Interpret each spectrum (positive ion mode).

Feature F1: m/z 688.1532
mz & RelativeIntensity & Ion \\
261.1272 & 100 &  \\
688.1584 & 81 & precursor \\
686.1536 & 39 &  \\
348.0711 & 32 &  \\
262.1314 & 15 &  \\
136.0606 & 14 &  \\
588.1860 & 12 &  \\
609.9382 & 10 &  \\
475.9652 & 10 & C9H12N5O12P2S+ \\
557.1287 & 9 &  \\
159.0562 & 9 &  \\
595.4248 & 9 &  \\
231.0393 & 9 &  \\
264.8909 & 9 &  \\
561.4994 & 9 &  \\
251.8605 & 8 &  \\
350.0332 & 8 &  \\
442.9435 & 8 &  \\
536.0585 & 8 &  \\
596.5177 & 8 &  \\
683.6545 & 8 &  \\
130.0522 & 8 &  \\
466.1974 & 8 &  \\
679.6381 & 8 &  \\
429.2806 & 8 &  \\
591.1357 & 8 &  \\
649.3079 & 8 &  \\
652.7723 & 8 &  \\
-> Tentatively 3'-Dephosphocoenzyme A, CC(C)(COP(=O)(O)OP(=O)(O)OCC1OC(n2cnc3c(N)ncnc32)C(O)C1O)C(O)C(=O)NCCC(=O)NCCS (C21H35N7O13P2S, [M+H]+). Retention 204 s.
Structure candidates for C21H35N7O13P2S [M+H]+, most likely first: 3'-Dephosphocoenzyme A, CC(C)(COP(=O)(O)OP(=O)(O)OCC1OC(n2cnc3c(N)ncnc32)C(O)C1O)C(O)C(=O)NCCC(=O)NCCS: 0.56; none of these: 0.44

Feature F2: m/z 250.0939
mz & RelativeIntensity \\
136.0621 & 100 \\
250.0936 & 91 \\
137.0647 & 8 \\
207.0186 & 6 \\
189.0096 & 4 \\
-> No annotation. Retention 136 s.

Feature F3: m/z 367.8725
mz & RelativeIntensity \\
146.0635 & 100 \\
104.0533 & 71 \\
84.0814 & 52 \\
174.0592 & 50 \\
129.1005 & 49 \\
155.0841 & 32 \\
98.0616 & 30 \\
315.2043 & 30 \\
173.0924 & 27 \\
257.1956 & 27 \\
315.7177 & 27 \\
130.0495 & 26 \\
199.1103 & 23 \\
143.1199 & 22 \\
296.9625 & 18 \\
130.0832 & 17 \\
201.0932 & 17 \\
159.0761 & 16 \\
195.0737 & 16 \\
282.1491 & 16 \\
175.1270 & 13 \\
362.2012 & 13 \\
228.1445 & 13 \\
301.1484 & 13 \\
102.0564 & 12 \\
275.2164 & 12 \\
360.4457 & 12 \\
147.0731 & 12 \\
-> Low-mass fragments fit 130.0495 C5H8NO3+, 84.0814 C5H10N+. Possible markers: 84.0814 (lysine or pipecolate immonium). Retention 222 s.

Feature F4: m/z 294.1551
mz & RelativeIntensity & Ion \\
276.1447 & 100 & C12H22NO6+ (H2O lost) \\
294.1534 & 33 & precursor \\
230.1415 & 28 &  \\
258.1343 & 26 & C12H20NO5+ (2 H2O lost) \\
212.1302 & 19 &  \\
174.9703 & 13 &  \\
132.9590 & 11 &  \\
132.1006 & 10 & C6H14NO2+ \\
128.1046 & 9 &  \\
150.9677 & 8 &  \\
234.0166 & 7 &  \\
82.0382 & 7 &  \\
127.0417 & 7 &  \\
144.1078 & 6 &  \\
192.9799 & 6 &  \\
175.0553 & 6 &  \\
88.0434 & 6 &  \\
87.0336 & 6 &  \\
97.0310 & 6 &  \\
162.9706 & 5 &  \\
234.9884 & 5 &  \\
114.0561 & 5 &  \\
164.9849 & 5 &  \\
259.1325 & 5 &  \\
277.1411 & 5 &  \\
216.1227 & 4 & C10H18NO4+ (C2H6O3 lost) \\
160.9922 & 4 &  \\
193.0307 & 4 &  \\
-> Ion C12H24NO7+, likely [M+H]+ of C12H23NO7; structure open. Retention 48 s.

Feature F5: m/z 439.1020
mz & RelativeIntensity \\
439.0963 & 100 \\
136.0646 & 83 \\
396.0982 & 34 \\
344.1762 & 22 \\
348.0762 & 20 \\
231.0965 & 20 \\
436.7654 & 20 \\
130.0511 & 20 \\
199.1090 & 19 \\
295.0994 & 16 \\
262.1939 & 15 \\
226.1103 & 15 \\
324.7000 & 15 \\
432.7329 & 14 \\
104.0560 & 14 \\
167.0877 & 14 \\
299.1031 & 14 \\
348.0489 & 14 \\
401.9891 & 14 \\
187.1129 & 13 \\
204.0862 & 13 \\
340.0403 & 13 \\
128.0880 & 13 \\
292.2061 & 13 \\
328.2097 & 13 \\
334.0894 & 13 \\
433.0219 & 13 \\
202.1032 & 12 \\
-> No confident match or formula. Retention 226 s.

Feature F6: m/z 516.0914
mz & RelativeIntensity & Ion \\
516.0912 & 100 & precursor \\
136.0620 & 73 &  \\
97.0269 & 9 &  \\
348.0684 & 7 &  \\
137.0635 & 6 &  \\
428.0243 & 5 & C11H16N3O11P2+ (C3H8N2O lost) \\
447.0298 & 5 & C10H17N4O12P2+ (C4H7N lost) \\
239.0010 & 4 &  \\
220.9881 & 4 &  \\
373.0284 & 4 &  \\
502.0745 & 4 & C13H22N5O12P2+ (CH2 lost) \\
397.0412 & 4 &  \\
129.1050 & 4 &  \\
169.9960 & 3 &  \\
312.0558 & 3 &  \\
436.9921 & 3 &  \\
197.0723 & 3 &  \\
415.0630 & 3 &  \\
-> Best ion formula, uncertain: C14H24N5O12P2+. This scan alone may not settle the call. Retention 207 s.
Structure candidates for C14H23N5O12P2 [M+H]+, most likely first: CC(O)C(O)COP(=O)(O)OP(=O)(O)OCC1OC(n2cnc3c(N)ncnc32)C(O)C1O: 0.32; none of these: 0.68

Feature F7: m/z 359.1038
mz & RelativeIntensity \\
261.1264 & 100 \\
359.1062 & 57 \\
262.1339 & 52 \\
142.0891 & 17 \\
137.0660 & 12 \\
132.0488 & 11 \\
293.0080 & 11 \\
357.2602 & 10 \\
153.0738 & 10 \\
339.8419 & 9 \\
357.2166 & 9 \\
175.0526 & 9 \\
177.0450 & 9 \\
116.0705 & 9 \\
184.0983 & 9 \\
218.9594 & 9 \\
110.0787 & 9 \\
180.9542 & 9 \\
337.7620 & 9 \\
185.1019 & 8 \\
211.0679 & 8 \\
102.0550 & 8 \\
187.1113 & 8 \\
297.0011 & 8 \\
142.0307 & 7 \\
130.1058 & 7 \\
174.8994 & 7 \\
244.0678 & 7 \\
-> Mass differences fit H3PO4 to 261.1264. Low-mass fragments fit 116.0705 C5H10NO2+, 102.0550 C4H8NO2+. Retention 185 s.

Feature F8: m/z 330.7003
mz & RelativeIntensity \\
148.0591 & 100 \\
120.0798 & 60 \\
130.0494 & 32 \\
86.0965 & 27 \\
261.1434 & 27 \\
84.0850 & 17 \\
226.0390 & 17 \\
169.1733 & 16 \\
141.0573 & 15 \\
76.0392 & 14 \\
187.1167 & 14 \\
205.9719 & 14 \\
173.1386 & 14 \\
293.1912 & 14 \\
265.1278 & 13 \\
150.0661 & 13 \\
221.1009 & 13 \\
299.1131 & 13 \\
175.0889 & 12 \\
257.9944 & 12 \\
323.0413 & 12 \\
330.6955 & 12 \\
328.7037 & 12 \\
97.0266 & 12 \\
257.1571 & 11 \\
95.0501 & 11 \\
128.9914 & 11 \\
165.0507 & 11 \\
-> Low-mass fragments fit 130.0494 C5H8NO3+, 120.0798 C8H10N+, 86.0965 C5H12N+, 76.0392 C2H6NO2+. Possible markers: 120.0798 (phenylalanine immonium), 86.0965 (leucine or isoleucine immonium). Retention 226 s.

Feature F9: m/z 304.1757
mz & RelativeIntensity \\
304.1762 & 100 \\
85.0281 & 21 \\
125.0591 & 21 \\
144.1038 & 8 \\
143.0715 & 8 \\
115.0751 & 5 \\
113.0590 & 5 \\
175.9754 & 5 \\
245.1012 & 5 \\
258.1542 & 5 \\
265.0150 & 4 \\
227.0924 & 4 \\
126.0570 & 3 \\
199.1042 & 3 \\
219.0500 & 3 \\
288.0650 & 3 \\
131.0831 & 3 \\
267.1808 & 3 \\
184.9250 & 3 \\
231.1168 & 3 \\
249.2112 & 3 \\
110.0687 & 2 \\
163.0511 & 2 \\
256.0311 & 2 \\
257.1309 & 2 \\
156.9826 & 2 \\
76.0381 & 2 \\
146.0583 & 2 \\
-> Ion C14H26NO6+, likely [M+H]+ of C14H25NO6; structure open. Retention 206 s.

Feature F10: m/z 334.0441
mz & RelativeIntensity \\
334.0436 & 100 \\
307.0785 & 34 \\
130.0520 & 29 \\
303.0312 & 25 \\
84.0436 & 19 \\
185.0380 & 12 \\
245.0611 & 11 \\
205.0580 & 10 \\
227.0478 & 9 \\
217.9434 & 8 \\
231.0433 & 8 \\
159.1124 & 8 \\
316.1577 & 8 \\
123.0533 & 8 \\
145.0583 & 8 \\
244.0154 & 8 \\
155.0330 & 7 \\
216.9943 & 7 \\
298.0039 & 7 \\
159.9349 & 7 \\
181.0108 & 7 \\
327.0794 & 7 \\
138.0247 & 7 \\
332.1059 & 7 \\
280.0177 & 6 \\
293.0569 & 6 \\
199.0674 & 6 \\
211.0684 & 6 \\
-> Low-mass fragments fit 84.0436 C4H6NO+. Possible markers: 84.0436 (glutamate or glutamine fragment). Retention 45 s.

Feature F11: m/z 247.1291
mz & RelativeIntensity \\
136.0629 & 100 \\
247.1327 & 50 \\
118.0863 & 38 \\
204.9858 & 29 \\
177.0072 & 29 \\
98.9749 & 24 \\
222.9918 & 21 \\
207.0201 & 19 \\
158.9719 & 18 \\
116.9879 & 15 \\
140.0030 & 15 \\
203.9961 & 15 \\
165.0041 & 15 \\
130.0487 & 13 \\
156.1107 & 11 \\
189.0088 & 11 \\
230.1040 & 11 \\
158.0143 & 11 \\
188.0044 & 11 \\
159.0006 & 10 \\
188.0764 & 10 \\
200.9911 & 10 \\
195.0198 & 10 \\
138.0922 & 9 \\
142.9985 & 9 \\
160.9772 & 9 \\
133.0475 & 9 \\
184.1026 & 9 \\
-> Mass differences fit C5H7NO3 to 118.0863. Low-mass fragments fit 118.0863 C5H12NO2+. Candidate ion formulas, none certain: C10H19N2O5+, score 0.19. Retention 78 s.

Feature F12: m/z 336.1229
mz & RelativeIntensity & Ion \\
207.0798 & 100 & C15H11O+ \\
336.1242 & 77 & precursor \\
104.0738 & 24 &  \\
233.0643 & 23 &  \\
130.0569 & 16 &  \\
298.0766 & 14 &  \\
286.9625 & 11 &  \\
190.9713 & 10 &  \\
193.1070 & 10 &  \\
292.0758 & 10 &  \\
144.0137 & 9 &  \\
76.0215 & 9 &  \\
223.0679 & 9 &  \\
279.0390 & 9 &  \\
128.0168 & 8 &  \\
200.0000 & 8 &  \\
224.0502 & 8 &  \\
282.9527 & 8 &  \\
286.0522 & 8 &  \\
306.9480 & 8 &  \\
190.0612 & 8 &  \\
244.0490 & 8 &  \\
118.0839 & 8 &  \\
137.9786 & 8 &  \\
216.9975 & 8 &  \\
319.0121 & 8 &  \\
241.0097 & 7 &  \\
273.0920 & 7 & C19H13O2+ (CH5NO2 lost) \\
-> Best ion formula, uncertain: C20H18NO4+. Retention 163 s.

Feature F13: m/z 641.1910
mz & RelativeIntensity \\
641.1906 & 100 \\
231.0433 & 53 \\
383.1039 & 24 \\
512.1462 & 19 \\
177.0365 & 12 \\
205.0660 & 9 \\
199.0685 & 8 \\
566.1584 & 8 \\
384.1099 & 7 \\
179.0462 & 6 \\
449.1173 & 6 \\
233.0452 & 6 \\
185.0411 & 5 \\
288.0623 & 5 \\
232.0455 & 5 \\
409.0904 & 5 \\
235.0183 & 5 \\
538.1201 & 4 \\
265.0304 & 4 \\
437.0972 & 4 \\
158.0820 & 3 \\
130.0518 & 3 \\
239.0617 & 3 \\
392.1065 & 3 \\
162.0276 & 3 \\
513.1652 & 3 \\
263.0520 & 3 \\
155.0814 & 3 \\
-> Mass differences fit C2H5NO2 to 566.1584, C5H7NO3 to 512.1462. Retention 199 s.

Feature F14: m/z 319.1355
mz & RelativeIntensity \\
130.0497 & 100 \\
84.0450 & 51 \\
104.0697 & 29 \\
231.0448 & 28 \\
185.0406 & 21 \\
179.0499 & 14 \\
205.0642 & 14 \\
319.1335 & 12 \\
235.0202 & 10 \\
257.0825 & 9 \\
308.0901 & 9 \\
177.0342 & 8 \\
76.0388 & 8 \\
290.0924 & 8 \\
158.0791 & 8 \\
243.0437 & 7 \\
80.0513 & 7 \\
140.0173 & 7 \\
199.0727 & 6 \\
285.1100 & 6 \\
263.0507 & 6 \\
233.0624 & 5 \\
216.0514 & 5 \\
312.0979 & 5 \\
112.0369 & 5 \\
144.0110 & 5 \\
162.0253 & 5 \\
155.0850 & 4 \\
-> Low-mass fragments fit 130.0497 C5H8NO3+, 104.0697 C4H10NO2+, 84.0450 C4H6NO+, 76.0388 C2H6NO2+. Possible markers: 84.0450 (glutamate or glutamine fragment). Retention 200 s.

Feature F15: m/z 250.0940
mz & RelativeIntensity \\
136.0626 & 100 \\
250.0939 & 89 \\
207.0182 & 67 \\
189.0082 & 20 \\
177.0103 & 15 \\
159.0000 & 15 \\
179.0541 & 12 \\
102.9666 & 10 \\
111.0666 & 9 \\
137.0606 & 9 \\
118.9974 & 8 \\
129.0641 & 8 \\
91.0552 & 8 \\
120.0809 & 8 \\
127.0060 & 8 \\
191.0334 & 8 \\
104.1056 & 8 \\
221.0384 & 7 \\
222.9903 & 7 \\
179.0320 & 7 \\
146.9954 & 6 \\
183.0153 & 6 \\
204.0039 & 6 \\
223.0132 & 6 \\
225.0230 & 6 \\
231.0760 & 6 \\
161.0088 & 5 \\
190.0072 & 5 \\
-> Low-mass fragments fit 120.0809 C8H10N+, 104.1056 C5H14NO+. Retention 65 s.

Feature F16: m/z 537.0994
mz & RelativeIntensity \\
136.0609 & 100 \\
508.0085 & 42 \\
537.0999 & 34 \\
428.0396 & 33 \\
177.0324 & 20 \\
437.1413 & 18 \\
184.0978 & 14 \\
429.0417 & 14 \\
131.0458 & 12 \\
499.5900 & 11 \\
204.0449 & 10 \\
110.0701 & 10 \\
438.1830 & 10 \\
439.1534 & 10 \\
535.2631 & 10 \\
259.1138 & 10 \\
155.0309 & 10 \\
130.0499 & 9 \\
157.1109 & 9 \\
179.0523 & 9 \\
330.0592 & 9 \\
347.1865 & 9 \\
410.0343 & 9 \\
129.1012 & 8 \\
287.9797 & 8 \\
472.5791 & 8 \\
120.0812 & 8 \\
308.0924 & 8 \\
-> Low-mass fragments fit 130.0499 C5H8NO3+, 120.0812 C8H10N+. Retention 213 s.

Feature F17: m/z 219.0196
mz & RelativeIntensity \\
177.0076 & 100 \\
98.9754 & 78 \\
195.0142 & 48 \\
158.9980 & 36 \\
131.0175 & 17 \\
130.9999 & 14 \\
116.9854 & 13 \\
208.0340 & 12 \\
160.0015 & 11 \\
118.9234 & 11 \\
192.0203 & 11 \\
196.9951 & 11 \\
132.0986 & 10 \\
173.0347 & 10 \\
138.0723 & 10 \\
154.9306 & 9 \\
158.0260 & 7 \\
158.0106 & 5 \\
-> Mass differences fit C2H2O to 177.0076, C2H4O2 to 158.9980. Retention 184 s.

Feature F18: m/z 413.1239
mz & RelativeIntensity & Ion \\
136.0623 & 100 &  \\
413.1244 & 52 & precursor \\
130.0497 & 21 & C5H8NO3+ \\
162.0211 & 12 & C5H8NO3S+ \\
218.0464 & 11 &  \\
97.0301 & 10 &  \\
249.0433 & 8 &  \\
164.0352 & 8 &  \\
155.0179 & 7 &  \\
260.0639 & 7 &  \\
255.9507 & 6 &  \\
340.0319 & 6 & C11H10N5O6S+ (C4H11N lost) \\
312.9019 & 6 &  \\
411.1273 & 6 &  \\
129.0663 & 5 & C5H9N2O2+ \\
308.1694 & 5 &  \\
242.0481 & 5 & C10H12NO4S+ \\
172.0477 & 5 &  \\
212.9795 & 5 &  \\
219.0785 & 5 & C8H15N2O3S+ \\
286.0049 & 5 &  \\
410.7209 & 5 &  \\
179.0806 & 5 & C9H11N2O2+ \\
229.1282 & 5 & C9H17N4O3+ \\
374.0178 & 5 &  \\
363.9693 & 4 &  \\
119.0330 & 4 & C4H7O4+ \\
308.0154 & 4 &  \\
-> Best ion formula, uncertain: C15H21N6O6S+. Retention 190 s.

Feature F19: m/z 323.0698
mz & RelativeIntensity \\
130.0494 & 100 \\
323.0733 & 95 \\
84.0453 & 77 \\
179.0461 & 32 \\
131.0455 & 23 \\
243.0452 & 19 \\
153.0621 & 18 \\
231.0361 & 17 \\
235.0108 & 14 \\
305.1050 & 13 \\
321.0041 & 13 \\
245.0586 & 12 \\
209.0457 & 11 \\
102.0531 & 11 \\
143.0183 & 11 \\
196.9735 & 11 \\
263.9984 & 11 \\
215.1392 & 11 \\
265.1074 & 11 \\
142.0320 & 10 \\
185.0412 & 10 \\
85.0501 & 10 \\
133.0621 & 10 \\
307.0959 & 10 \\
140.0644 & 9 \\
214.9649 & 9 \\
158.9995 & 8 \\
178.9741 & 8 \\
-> Low-mass fragments fit 130.0494 C5H8NO3+, 84.0453 C4H6NO+. Possible markers: 84.0453 (glutamate or glutamine fragment). Retention 130 s.

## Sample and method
Organism: Mus musculus
Instrument: maXis
Health: autism spectrum disorder model
Study: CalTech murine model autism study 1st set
